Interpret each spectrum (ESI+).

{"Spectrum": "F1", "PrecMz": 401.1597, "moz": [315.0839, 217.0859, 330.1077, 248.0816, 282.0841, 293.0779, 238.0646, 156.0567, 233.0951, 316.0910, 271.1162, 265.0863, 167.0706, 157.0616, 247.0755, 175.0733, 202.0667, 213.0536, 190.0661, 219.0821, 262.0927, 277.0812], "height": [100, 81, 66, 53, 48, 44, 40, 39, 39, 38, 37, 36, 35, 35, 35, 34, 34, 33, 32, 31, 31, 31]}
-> Ion formula C22H25O7+; adduct and structure open. Retention 3.3 min.

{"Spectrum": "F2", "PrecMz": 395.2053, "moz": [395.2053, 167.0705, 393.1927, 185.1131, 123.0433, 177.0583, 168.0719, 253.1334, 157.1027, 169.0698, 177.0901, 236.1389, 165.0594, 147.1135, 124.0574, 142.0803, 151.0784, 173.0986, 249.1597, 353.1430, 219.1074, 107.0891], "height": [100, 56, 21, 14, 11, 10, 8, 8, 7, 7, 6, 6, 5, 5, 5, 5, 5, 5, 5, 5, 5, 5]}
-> Tentative composition C19H32NaO7+. This ion alone may not settle the call. Estimated probability 0.62. Retention 3.4 min.
Peaks: 395.2053 = precursor | 177.0901 = C11H13O2+ | 169.0698 = C5H13O6+ | 167.0705 = C9H11O3+ | 123.0433 = C7H7O2+

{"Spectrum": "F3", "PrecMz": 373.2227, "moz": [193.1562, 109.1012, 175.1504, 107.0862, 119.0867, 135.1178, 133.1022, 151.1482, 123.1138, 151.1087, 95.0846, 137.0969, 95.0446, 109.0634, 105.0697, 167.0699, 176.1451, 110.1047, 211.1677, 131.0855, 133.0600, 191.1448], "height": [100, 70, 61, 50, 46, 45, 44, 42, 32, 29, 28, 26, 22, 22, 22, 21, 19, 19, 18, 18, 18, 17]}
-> C19H33O7+; most likely C19H32O7 as [M+H]+. No structure assigned. Retention 3.4 min.

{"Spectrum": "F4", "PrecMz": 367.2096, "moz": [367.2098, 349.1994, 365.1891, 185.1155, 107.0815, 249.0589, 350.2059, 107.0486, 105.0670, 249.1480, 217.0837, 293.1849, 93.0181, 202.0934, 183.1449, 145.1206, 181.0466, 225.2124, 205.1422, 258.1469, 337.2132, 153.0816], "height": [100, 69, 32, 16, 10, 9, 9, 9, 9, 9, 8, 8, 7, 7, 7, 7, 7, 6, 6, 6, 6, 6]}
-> Tentative composition C18H32NaO6+. This scan alone may not settle the call. Estimated probability 0.72. Retention 3.5 min.
Peaks: 367.2098 = precursor | 349.1994 = C18H30NaO5+ | 249.1480 = C15H21O3+ | 205.1422 = C10H21O4+ | 185.1155 = C8H18NaO3+ | 181.0466 = C7H10NaO4+ | 107.0486 = C7H7O+ | 93.0181 = C2H5O4+

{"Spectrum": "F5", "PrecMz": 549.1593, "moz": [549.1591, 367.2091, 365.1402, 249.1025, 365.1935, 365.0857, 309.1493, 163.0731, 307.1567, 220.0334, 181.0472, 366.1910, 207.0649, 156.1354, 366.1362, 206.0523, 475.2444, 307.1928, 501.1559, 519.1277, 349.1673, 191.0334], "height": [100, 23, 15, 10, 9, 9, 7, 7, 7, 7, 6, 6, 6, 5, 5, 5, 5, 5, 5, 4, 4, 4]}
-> Tentative composition C24H30NaO13+. This scan alone may not settle the call. Retention 3.5 min.

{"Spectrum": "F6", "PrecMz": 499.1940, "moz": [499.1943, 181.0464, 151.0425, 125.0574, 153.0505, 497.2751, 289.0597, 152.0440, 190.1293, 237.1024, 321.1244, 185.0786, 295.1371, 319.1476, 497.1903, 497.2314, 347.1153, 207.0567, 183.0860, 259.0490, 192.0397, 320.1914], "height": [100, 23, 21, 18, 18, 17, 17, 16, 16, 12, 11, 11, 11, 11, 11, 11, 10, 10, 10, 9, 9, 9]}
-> Tentative composition C25H32NaO9+. This ion alone may not settle the call. Retention 3.5 min.

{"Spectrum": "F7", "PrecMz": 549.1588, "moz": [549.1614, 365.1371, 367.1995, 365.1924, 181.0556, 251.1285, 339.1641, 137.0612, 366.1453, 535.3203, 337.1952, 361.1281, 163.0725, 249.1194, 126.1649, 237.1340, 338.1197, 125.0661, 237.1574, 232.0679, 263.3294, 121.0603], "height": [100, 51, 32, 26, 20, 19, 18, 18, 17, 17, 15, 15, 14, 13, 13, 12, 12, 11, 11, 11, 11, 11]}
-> Tentative composition C24H30NaO13+. This scan alone may not settle the call. Retention 3.5 min.

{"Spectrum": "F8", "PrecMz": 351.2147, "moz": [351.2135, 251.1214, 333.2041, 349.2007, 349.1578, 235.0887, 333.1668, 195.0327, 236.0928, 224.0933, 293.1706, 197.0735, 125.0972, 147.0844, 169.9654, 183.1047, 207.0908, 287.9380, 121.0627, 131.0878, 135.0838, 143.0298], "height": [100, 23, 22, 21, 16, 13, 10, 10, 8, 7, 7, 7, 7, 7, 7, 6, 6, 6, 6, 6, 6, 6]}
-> Tentative composition C18H32NaO5+. This spectrum alone may not be enough to confirm it. Retention 3.6 min.

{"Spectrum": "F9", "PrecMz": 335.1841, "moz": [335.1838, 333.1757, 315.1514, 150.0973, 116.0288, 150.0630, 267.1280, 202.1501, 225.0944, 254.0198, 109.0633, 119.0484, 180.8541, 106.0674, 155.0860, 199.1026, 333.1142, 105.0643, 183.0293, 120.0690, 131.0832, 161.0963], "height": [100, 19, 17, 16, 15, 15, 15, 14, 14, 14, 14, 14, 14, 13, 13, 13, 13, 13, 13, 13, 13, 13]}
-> Tentative composition C19H27O5+. This spectrum alone may not be enough to confirm it. Some main peaks are unassigned, so the spectrum may be mixed. Retention 3.6 min.

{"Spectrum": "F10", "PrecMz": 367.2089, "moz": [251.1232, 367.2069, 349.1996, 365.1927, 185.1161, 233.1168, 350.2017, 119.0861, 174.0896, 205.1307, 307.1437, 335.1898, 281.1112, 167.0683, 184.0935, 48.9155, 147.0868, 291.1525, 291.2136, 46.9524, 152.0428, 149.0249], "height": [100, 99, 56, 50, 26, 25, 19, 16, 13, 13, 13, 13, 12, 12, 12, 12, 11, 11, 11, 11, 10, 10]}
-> Tentative composition C18H32NaO6+. Retention 3.6 min.

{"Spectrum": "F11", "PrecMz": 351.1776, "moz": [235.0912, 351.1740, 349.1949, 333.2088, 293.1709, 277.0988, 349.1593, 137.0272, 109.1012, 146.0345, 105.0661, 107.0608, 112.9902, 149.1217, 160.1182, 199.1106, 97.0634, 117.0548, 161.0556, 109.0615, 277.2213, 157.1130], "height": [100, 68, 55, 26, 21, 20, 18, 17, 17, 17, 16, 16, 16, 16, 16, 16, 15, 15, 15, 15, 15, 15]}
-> Tentative composition C17H28NaO6+. This scan alone may not settle the call. Retention 3.6 min.

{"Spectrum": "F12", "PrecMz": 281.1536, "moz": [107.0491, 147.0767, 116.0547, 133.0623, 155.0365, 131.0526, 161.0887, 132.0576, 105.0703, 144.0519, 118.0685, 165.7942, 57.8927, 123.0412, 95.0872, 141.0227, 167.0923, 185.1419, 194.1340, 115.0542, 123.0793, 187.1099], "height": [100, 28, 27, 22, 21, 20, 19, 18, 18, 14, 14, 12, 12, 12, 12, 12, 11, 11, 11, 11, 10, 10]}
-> Ion formula C19H21O2+; adduct and structure open. Some main peaks are unassigned, so the spectrum may be mixed. Retention 3.7 min.

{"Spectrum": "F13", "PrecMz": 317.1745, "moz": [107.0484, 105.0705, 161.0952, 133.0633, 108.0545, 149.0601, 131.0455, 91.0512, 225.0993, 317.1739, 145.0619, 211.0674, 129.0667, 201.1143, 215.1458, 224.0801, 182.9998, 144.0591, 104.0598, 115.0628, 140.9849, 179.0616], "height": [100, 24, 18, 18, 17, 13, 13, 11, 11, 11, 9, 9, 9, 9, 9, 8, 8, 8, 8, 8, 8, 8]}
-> C19H25O4+; most likely C19H24O4 as [M+H]+. No structure assigned. Estimated probability 0.82. Retention 3.7 min.
Peaks: 317.1739 = precursor | 161.0952 = C11H13O+ | 149.0601 = C9H9O2+ | 107.0484 = C7H7O+ | 105.0705 = C8H9+

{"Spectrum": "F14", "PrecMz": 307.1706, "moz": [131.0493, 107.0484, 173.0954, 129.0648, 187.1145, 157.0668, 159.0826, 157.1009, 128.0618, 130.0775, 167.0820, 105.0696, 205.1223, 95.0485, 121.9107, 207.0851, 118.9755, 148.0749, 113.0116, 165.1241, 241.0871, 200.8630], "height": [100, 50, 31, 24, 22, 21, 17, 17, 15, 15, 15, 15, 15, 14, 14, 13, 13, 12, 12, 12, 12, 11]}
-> Tentative composition C21H23O2+. May be an in-source fragment. Retention 3.7 min.

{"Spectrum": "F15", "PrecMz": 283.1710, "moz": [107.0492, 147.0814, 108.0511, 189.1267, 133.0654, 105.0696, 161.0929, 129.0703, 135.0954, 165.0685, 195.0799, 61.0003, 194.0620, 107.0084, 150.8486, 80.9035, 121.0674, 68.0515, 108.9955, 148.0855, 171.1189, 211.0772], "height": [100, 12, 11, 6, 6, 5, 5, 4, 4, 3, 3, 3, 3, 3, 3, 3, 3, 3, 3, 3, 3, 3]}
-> C19H23O2+; most likely C19H22O2 as [M+H]+. No structure assigned. This scan alone may not settle the call. Estimated probability 0.72. Retention 3.7 min.
Peaks: 189.1267 = C13H17O+ | 133.0654 = C9H9O+ | 129.0703 = C10H9+ | 107.0492 = C7H7O+ | 105.0696 = C8H9+

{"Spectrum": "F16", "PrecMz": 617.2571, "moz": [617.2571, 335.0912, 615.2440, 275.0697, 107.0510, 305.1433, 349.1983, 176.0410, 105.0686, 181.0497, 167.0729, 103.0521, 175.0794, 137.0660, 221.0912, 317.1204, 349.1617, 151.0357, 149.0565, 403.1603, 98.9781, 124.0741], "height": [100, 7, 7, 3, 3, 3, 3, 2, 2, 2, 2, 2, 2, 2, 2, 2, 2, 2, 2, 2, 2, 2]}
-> Tentative composition C30H42NaO12+. This scan alone may not settle the call. Retention 3.8 min.

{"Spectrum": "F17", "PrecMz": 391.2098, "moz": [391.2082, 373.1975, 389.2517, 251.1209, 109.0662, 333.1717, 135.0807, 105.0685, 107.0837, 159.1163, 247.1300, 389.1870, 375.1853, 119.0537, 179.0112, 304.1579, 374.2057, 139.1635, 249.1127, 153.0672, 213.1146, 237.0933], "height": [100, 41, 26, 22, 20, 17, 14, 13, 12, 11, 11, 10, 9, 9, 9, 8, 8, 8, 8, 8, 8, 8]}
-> Tentative composition C20H32NaO6+. Retention 3.8 min.

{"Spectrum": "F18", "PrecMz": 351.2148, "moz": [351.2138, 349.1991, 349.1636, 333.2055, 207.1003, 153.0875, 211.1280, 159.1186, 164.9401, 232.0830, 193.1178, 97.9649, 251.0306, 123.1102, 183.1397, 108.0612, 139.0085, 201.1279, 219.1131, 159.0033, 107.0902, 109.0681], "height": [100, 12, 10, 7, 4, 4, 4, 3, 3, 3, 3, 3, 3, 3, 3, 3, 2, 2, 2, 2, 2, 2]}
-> Neutral losses: H2O to 333.2055. No formula scored well. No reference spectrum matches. Retention 3.8 min.

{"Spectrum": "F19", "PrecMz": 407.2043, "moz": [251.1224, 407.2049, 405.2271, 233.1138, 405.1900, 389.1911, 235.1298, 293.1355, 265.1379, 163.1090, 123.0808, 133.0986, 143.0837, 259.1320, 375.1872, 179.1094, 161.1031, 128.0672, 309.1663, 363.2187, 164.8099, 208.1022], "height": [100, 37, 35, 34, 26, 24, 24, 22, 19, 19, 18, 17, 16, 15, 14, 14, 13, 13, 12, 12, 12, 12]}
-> Tentative composition C20H32NaO7+. This spectrum alone may not be enough to confirm it. Retention 3.8 min.

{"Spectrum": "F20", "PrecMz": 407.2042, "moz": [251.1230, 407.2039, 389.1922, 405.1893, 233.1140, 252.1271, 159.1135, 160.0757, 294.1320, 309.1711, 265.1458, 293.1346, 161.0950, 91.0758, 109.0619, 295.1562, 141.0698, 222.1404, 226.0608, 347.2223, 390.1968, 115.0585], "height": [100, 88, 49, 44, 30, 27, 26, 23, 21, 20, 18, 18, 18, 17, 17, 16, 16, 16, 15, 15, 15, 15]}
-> Tentative composition C20H32NaO7+. This spectrum alone may not be enough to confirm it. Retention 3.8 min.

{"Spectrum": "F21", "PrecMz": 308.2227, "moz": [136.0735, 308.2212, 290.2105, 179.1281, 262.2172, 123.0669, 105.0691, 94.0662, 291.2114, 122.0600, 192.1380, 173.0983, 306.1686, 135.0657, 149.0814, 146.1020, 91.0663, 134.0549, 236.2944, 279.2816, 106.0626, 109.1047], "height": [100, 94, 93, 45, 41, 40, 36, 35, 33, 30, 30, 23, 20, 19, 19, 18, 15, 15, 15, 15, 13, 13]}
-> C18H30NO3+; most likely C18H29NO3 as [M+H]+. No structure assigned. Some main peaks are unassigned, so the spectrum may be mixed. Retention 3.8 min.

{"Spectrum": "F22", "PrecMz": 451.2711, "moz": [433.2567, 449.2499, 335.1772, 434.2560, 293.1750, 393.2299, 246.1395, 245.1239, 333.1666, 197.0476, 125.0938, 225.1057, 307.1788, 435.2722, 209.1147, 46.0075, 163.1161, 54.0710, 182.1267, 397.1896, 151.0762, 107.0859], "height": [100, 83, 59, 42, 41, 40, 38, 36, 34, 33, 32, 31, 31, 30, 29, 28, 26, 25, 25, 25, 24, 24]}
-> Fragments with one fitting formula: 151.0762 C9H11O2+, 107.0859 C8H11+. No formula scored well. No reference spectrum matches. Retention 3.9 min.

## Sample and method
Study organism: Homo sapiens
MS platform: maXis
Preparation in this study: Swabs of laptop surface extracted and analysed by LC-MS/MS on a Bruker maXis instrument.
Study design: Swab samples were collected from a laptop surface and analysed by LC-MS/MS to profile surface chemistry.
Material: laptop surface swab
Setting: laptop surface
Data set: laptop v3
MassIVE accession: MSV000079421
